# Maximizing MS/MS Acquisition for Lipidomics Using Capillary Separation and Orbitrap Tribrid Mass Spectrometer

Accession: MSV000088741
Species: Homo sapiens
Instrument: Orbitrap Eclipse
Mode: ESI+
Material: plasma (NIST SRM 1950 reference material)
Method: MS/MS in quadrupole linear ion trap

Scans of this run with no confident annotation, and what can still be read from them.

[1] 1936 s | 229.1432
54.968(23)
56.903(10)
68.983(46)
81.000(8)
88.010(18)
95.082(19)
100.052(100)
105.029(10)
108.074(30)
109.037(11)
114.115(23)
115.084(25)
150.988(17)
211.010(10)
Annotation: Best ion formula, uncertain: C12H21O4+.

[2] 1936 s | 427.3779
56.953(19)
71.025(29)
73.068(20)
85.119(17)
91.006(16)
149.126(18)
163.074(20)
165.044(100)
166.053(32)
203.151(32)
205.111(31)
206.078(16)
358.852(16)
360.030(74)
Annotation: Ion formula C26H51O4+; adduct and structure open. A better scan would help confirm this. Much of the strong signal is not assigned to this ion.

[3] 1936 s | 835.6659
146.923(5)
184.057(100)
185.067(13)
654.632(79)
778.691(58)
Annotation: Ion formula C47H93N2NaO6P+; adduct and structure open. A better scan would help confirm this.

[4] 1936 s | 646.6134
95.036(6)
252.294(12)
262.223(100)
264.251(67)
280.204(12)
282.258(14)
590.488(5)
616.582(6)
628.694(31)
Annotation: Best ion formula, uncertain: C42H80NO3+. A better scan would help confirm this. Much of the strong signal is not assigned to this ion.

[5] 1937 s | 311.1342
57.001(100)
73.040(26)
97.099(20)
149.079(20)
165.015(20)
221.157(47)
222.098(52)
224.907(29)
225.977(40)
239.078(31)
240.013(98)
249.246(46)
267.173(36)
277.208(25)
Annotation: Reads as siloxane background ion. A better scan would help confirm this. (p = 0.93)

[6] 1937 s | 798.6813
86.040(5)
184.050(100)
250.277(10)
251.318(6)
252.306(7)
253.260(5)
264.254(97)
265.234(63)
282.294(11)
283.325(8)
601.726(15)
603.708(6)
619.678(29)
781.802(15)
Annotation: Ion formula C47H92NO8+; adduct and structure open. A better scan would help confirm this. Much of the strong signal is not assigned to this ion.

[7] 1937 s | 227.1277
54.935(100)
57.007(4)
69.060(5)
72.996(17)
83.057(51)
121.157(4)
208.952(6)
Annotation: Ion formula C12H19O4+; adduct and structure open. A better scan would help confirm this. Much of the strong signal is not assigned to this ion.

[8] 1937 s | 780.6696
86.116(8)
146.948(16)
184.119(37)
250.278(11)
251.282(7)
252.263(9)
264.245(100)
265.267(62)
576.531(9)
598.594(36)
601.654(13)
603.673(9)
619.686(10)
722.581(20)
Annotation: Best ion formula, uncertain: C47H90NO7+. A better scan would help confirm this.

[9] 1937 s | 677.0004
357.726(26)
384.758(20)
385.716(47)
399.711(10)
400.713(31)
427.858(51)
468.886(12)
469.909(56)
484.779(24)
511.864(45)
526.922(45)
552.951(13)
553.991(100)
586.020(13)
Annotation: Reads as inorganic or metal-containing ion. (p = 0.65)

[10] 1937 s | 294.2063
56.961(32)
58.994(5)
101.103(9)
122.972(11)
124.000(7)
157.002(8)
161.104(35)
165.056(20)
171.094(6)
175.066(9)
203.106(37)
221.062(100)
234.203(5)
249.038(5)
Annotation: Best ion formula, uncertain: C17H28NO3+. Much of the strong signal is not assigned to this ion.

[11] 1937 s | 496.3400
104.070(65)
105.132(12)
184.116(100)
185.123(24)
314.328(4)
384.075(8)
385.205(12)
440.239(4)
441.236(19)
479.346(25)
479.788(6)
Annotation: Ion formula C24H51NO7P+; adduct and structure open. A better scan would help confirm this. Much of the strong signal is not assigned to this ion.

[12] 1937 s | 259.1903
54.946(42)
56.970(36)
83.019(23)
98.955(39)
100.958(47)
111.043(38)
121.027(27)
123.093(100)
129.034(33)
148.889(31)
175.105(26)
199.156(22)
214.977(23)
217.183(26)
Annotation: Best ion formula, uncertain: C14H27O4+. Much of the strong signal is not assigned to this ion.

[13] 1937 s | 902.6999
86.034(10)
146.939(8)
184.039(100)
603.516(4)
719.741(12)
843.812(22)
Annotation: A weak lead: PC O-44:4, C52H98NO7P, [M+Na]+. Another ion of the same compound would help confirm this. (p = 0.56)

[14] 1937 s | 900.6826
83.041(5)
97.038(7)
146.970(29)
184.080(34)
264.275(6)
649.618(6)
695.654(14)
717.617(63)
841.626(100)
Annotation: Best ion formula, uncertain: C52H96NNaO7P+. Another ion of the same compound would help confirm this.

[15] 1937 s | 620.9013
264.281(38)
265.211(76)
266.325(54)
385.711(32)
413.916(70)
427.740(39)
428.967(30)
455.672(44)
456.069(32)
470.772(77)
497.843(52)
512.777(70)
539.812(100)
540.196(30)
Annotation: Reads as inorganic or metal-containing ion. (p = 0.65)

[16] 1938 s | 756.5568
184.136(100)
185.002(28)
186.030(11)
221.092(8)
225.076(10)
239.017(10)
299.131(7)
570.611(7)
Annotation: Best ion formula, uncertain: C42H79NO8P+. A better scan would help confirm this. (p = 0.55)

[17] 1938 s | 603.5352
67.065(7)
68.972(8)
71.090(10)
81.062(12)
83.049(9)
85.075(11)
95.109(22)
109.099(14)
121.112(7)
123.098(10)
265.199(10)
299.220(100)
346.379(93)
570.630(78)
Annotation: Best ion formula, uncertain: C39H71O4+. A better scan would help confirm this.

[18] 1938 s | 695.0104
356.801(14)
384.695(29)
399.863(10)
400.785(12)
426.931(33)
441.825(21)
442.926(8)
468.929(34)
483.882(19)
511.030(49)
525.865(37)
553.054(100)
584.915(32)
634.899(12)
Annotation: Reads as inorganic or metal-containing ion. (p = 0.65)

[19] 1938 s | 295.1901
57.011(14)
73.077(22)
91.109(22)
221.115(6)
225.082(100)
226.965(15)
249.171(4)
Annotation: Reads as siloxane background ion. A better scan would help confirm this. (p = 0.93)

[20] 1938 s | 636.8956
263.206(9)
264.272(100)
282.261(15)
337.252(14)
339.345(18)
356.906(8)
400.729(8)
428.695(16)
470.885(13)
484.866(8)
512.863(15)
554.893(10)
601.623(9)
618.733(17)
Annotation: Reads as inorganic or metal-containing ion. (p = 0.65)

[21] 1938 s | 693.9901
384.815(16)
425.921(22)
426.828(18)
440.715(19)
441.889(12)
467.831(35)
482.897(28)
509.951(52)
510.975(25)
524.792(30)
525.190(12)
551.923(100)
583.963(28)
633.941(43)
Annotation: Reads as inorganic or metal-containing ion. (p = 0.65)

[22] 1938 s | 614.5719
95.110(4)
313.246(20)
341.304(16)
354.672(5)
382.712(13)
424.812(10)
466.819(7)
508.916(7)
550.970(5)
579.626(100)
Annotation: Best ion formula, uncertain: C37H76NO5+. Much of the strong signal is not assigned to this ion.

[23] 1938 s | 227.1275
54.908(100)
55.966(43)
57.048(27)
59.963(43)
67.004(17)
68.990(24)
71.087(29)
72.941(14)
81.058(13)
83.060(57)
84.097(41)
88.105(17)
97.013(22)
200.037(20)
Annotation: Ion formula C12H19O4+; adduct and structure open. A better scan would help confirm this. Much of the strong signal is not assigned to this ion.

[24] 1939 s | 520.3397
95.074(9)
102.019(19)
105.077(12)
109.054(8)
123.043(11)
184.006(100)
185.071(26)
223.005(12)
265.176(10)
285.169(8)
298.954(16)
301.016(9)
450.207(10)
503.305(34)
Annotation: Ion C26H51NO7P+, likely [M+H]+ of C26H50NO7P; structure open. Likely class: Glycerophospholipids. A better scan would help confirm this. (p = 0.76)

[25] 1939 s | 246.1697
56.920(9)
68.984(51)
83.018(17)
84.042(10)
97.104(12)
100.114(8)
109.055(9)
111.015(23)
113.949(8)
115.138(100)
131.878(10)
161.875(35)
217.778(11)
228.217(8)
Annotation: Best ion formula, uncertain: C12H24NO4+. Much of the strong signal is not assigned to this ion.

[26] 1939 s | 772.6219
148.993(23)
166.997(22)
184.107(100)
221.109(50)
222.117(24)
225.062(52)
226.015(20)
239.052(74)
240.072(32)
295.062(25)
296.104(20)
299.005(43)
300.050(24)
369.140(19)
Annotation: Best ion formula, uncertain: C44H87NO7P+.

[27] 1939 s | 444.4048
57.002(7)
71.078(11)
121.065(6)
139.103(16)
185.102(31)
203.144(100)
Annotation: Best ion formula, uncertain: C26H54NO4+. Another ion of the same compound would help confirm this.

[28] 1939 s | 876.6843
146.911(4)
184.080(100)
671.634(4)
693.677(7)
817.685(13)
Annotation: Best ion formula, uncertain: C50H96NNaO7P+. Another ion of the same compound would help confirm this.

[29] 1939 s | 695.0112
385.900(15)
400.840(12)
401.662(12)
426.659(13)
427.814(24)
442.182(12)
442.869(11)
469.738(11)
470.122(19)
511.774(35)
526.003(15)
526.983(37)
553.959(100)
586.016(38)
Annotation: Reads as inorganic or metal-containing ion. (p = 0.65)
